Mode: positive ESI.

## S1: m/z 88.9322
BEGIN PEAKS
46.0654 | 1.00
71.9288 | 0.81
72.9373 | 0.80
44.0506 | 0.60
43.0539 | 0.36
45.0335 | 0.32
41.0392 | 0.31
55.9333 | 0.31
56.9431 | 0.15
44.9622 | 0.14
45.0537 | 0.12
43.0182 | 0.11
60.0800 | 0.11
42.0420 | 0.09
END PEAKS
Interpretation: Reads as iron adduct ion (FeHO2+). Confidence 0.97.

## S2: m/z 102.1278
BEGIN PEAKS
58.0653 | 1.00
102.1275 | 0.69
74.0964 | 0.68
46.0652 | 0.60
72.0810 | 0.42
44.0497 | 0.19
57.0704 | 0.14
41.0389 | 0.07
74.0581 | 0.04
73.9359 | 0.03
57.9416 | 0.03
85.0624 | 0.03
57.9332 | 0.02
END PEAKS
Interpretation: [M+H]+ of C6H15N, probably Triethylamine, CCN(CC)CC. Confidence 0.80.
Possible structures for C6H15N [M+H]+ (probability): Triethylamine, CCN(CC)CC, p=0.80; other, p=0.20
Peak assignments: 102.1275 C6H16N+ precursor; 74.0964 C4H12N+ (C2H4 lost); 72.0810 C4H10N+ (C2H6 lost); 58.0653 C3H8N+ (C3H8 lost); 57.0704 C4H9+ (C2H7N lost); 46.0652 C2H8N+ (C4H8 lost); 44.0497 C2H6N+ (C4H10 lost); 41.0389 C3H5+ (C3H11N lost)

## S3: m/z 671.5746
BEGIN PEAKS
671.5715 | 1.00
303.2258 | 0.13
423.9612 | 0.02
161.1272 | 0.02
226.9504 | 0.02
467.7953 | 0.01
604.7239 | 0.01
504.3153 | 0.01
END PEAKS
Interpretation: Ion formula probably C47H75O2+.

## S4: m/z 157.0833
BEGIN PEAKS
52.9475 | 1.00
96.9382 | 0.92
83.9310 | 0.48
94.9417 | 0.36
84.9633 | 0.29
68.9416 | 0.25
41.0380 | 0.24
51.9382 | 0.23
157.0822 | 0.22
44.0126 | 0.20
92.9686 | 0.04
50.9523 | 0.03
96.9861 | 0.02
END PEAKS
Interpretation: Reads as inorganic or metal-containing ion. Confidence 0.80.

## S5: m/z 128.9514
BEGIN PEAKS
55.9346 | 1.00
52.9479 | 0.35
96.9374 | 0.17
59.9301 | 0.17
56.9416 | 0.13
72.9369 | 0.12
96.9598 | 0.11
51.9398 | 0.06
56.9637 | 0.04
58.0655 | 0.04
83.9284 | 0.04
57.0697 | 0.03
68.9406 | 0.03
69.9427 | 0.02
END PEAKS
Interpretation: Reads as inorganic or metal-containing ion. Confidence 0.80.

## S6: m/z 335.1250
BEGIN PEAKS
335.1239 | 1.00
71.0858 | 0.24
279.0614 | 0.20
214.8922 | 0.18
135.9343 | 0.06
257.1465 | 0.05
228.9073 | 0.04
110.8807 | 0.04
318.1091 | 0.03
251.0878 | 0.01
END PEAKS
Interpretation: Ion formula probably C19H20NaO4+. Confidence 0.69.
Peak assignments: 335.1239 C19H20NaO4+ precursor; 279.0614 C15H12NaO4+ (C4H8 lost); 71.0858 C5H11+

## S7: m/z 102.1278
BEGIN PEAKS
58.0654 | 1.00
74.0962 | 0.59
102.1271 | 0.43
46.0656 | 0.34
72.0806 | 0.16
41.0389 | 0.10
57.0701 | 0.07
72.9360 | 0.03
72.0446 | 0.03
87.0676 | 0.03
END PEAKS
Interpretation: [M+H]+ of C6H15N, probably Triethylamine, CCN(CC)CC. Confidence 0.80.
Possible structures for C6H15N [M+H]+ (probability): Triethylamine, CCN(CC)CC, p=0.80; other, p=0.20
Peak assignments: 102.1271 C6H16N+ precursor; 74.0962 C4H12N+ (C2H4 lost); 72.0806 C4H10N+ (C2H6 lost); 58.0654 C3H8N+ (C3H8 lost); 57.0701 C4H9+ (C2H7N lost); 46.0656 C2H8N+ (C4H8 lost); 41.0389 C3H5+ (C3H11N lost)

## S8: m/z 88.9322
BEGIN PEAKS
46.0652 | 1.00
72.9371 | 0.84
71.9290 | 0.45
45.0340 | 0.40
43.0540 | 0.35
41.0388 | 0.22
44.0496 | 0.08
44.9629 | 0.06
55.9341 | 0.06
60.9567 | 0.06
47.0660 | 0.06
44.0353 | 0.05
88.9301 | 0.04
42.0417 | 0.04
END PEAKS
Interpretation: Reads as iron adduct ion (FeHO2+). Confidence 0.97.

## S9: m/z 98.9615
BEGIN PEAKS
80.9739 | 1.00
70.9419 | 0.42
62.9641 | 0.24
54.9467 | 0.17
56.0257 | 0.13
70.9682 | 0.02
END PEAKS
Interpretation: Reads as inorganic or metal-containing ion. Confidence 0.80.

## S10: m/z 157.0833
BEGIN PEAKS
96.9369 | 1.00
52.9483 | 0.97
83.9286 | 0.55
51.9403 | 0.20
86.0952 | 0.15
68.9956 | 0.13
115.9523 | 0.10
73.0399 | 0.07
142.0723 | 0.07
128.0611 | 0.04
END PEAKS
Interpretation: Reads as inorganic or metal-containing ion. Confidence 0.80.

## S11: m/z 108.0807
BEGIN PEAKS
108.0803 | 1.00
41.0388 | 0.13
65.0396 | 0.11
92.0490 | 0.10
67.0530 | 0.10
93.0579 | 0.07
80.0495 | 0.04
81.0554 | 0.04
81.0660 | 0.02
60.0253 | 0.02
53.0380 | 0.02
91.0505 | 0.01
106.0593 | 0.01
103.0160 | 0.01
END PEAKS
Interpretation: Ion formula probably C7H10N+. This spectrum alone may not be enough to confirm it. Confidence 0.84.
Peak assignments: 108.0803 C7H10N+ precursor; 93.0579 C6H7N+•; 92.0490 C6H6N+ (CH4 lost); 80.0495 C5H6N+ (C2H4 lost); 53.0380 C4H5+ (C3H5N lost); 41.0388 C3H5+ (C4H5N lost)

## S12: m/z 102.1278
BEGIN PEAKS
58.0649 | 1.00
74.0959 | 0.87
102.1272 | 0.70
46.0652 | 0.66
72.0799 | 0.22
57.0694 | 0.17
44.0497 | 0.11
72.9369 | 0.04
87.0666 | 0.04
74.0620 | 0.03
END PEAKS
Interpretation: [M+H]+ of C6H15N, probably Triethylamine, CCN(CC)CC. Confidence 0.80.
Possible structures for C6H15N [M+H]+ (probability): Triethylamine, CCN(CC)CC, p=0.80; other, p=0.20
Peak assignments: 102.1272 C6H16N+ precursor; 74.0959 C4H12N+ (C2H4 lost); 72.0799 C4H10N+ (C2H6 lost); 58.0649 C3H8N+ (C3H8 lost); 57.0694 C4H9+ (C2H7N lost); 46.0652 C2H8N+ (C4H8 lost); 44.0497 C2H6N+ (C4H10 lost)

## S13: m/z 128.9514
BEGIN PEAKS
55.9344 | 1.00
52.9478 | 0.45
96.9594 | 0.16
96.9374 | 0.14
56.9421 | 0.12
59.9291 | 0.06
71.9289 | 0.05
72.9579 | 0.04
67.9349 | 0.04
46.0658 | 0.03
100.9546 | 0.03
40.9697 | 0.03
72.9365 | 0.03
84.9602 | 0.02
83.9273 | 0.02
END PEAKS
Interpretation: Reads as inorganic or metal-containing ion. Confidence 0.80.

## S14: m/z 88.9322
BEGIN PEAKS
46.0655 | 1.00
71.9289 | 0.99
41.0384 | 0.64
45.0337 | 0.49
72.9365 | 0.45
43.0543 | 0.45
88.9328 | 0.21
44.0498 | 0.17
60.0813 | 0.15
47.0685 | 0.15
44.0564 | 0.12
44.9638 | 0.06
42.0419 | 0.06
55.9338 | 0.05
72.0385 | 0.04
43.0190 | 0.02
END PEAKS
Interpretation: Reads as iron adduct ion (FeHO2+). Confidence 0.97.

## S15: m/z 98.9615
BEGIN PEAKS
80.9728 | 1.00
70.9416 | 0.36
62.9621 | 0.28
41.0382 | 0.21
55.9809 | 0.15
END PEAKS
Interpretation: Reads as inorganic or metal-containing ion. Confidence 0.80.

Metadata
Organism: Homo sapiens
MS platform: 6545 Q-TOF LC/MS
Dataset: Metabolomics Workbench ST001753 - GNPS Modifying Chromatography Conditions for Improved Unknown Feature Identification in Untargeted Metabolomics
